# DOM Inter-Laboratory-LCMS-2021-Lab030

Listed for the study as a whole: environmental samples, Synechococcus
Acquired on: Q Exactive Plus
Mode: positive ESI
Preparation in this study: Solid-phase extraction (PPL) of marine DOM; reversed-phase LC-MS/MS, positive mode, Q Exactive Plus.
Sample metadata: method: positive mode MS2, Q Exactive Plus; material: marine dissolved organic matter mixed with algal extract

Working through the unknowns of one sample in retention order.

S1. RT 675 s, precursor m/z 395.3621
57.070 293 C4H9+
69.070 192 C5H9+
81.069 244 C6H9+
83.085 156 C6H11+
89.059 137
95.085 261 C7H11+
109.101 236 C8H13+
123.116 140 C9H15+
172.115 213
195.122 133
336.324 181 C22H42NO+ loss of C2H5NO
345.277 198
353.351 338 C22H45N2O+ loss of C2H2O
395.362 999 C24H47N2O2+ precursor
Call: Best ion formula, uncertain: C24H47N2O2+.

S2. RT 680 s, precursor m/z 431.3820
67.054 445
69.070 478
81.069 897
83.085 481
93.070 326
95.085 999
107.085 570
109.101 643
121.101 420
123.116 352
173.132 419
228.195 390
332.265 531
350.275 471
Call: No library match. Formula candidates: C24H51N2O4+ 0.57. Under C24H51N2O4+: fragment formulas: 228.195 C13H26NO2+, 173.132 C13H17+, 123.116 C9H15+, 121.101 C9H13+, 109.101 C8H13+, 107.085 C8H11+, 95.085 C7H11+, 93.070 C7H9+, 83.085 C6H11+, 81.069 C6H9+, 69.070 C5H9+, 67.054 C5H7+.

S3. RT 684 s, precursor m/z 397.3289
69.070 196 C5H9+
81.069 216 C6H9+
83.085 151 C6H11+
93.069 110 C7H9+
95.085 272 C7H11+
97.101 151 C7H13+
107.085 140 C8H11+
109.101 197 C8H13+
121.100 213 C9H13+
135.116 174 C10H15+
149.132 138 C11H17+
319.297 122 C22H39O+ loss of C2H6O3
333.276 137 C22H37O2+ loss of C2H8O2
347.292 999 C23H39O2+ loss of CH6O2
Call: C24H45O4+; most likely C24H44O4 as [M+H]+. No structure assigned. Class: Fatty Acyls.

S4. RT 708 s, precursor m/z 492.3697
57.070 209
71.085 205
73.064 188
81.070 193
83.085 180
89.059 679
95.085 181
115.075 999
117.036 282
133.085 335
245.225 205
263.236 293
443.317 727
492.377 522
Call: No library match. Formula: undetermined. Low-mass fragments fit 133.085 C6H13O3+, 115.075 C6H11O2+, 95.085 C7H11+, 89.059 C4H9O2+, 83.085 C6H11+, 81.070 C6H9+, 73.064 C4H9O+, 71.085 C5H11+, 57.070 C4H9+.

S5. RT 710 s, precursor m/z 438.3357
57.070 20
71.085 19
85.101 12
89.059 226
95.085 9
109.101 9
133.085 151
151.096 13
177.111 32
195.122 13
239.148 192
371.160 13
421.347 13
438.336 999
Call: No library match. Formula: undetermined. Low-mass fragments fit 133.085 C6H13O3+, 89.059 C4H9O2+, 85.101 C6H13+, 71.085 C5H11+, 57.070 C4H9+.

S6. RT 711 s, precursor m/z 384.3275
67.054 360 C5H7+
69.070 750 C5H9+
81.069 824 C6H9+
83.085 695 C6H11+
95.085 953 C7H11+
97.101 586 C7H13+
109.101 606 C8H13+
121.100 293 C9H13+
123.116 324 C9H15+
301.288 393 C22H37+ loss of CH9NOS
319.298 999 C22H39O+ loss of CH7NS
336.324 623 C22H42NO+ loss of CH4S
338.339 463 C22H44NO+ loss of CH2S
384.327 311 C23H46NOS+ precursor
Call: C23H46NOS+; most likely C23H45NOS as [M+H]+. No structure assigned.

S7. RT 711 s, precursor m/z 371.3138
57.070 229 C4H9+
67.054 133 C5H7+
69.070 132 C5H9+
71.085 267 C5H11+
81.069 320 C6H9+
91.057 143
95.085 284 C7H11+
97.101 112 C7H13+
109.101 167 C8H13+
121.101 364 C9H13+
139.111 541 C9H15O+
203.127 999 C10H19O4+
259.189 584 C14H27O4+
285.007 125
Call: Tentatively 1-O-butyl 10-O-octyl decanedioate, CCCCCCCCOC(=O)CCCCCCCCC(=O)OCCCC or a related isomer (C22H42O4, [M+H]+). Class: Fatty Acyls.

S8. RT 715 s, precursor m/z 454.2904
69.070 93 C5H9+
72.084 401
81.069 107 C6H9+
83.085 113 C6H11+
89.059 217 C4H9O2+
95.085 172 C7H11+
97.101 54 C7H13+
109.101 104 C8H13+
123.116 84 C9H15+
133.085 97 C6H13O3+
301.140 164 C11H26O7P+
386.179 135
390.342 131
413.264 999 C19H42O7P+ loss of C2H3N
Call: Best ion formula, uncertain: C21H45NO7P+.
